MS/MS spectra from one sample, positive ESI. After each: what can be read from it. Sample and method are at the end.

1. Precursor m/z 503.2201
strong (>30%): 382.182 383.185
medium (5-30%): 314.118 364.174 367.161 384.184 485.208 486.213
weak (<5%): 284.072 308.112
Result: Neutral losses: H2O to 485.208. Formula candidates: C26H35N2O6S+, score 0.13. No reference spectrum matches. It comes off at 6.3 min.

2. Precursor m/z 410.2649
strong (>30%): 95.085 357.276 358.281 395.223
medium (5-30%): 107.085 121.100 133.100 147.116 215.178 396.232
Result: Low-mass fragments fit 133.100 C10H13+, 107.085 C8H11+, 95.085 C7H11+. Formula: undetermined. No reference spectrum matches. It comes off at 6.0 min.

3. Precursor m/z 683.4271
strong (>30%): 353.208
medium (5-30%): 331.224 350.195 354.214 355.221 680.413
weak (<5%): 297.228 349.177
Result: Tentatively 11-Hydroxy-THC, CCCCCc1cc(O)c2c(c1)OC(C)(C)C1CCC(CO)=CC21 or a related isomer (C21H30O3, [2M+Na]+). This ion alone may not settle the call. It comes off at 6.6 min.

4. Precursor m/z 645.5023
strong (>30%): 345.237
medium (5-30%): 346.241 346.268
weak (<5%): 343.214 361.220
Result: Formula candidates: C35H69N2O8+, score 0.15. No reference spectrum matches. It comes off at 7.2 min.

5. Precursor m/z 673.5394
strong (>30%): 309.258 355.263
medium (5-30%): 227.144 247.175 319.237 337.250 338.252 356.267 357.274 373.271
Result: Ion formula probably C42H73O6+. A better scan would help confirm this. It comes off at 9.5 min.

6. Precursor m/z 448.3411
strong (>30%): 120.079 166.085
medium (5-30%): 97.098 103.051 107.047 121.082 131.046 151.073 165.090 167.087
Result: Ion formula probably C27H46NO4+. Class: Carboxylic acids and derivatives. A better scan would help confirm this. It comes off at 7.3 min.

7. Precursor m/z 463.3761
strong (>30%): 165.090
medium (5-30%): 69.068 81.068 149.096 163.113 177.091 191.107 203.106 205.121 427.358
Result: Ion C29H51O4+, likely [M+H]+ of C29H50O4; structure open. Class: Prenol lipids. A better scan would help confirm this. It comes off at 8.3 min.
Ranked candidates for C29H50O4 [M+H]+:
- Cc1c(C)c2c(c(C)c1O)CCC(C)(CCCC(C)CCCC(C)(O)CCCC(C)(C)O)O2 (22%)
- Cc1c(C)c2c(c(C)c1O)CCC(C)(CCCC(C)CC(O)CC(C)CCCC(C)(C)O)O2 (8%)
- something else (70%)

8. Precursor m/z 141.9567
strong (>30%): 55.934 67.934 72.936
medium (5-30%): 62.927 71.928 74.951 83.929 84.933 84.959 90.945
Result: Reads as inorganic or metal-containing ion. It comes off at 12.3 min.

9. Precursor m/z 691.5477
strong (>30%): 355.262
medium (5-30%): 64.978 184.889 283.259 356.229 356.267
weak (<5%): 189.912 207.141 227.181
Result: Ion formula probably C42H75O7+. It comes off at 9.1 min.

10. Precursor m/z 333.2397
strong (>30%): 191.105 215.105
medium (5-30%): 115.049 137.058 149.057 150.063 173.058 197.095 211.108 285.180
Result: Main product ions: 191.105 C12H15O2+, 173.058 C11H9O2+, 137.058 C8H9O2+. Ion formula probably C21H33O3+. Much of the strong signal is not assigned to this ion. It comes off at 6.1 min.

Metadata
Species: Homo sapiens
MS platform: maXis
Preparation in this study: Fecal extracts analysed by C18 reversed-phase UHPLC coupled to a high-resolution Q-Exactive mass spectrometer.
Run details: clinical group: ulcerative colitis; material: feces
Title: IBD Severity Part 2 Human Samples
MassIVE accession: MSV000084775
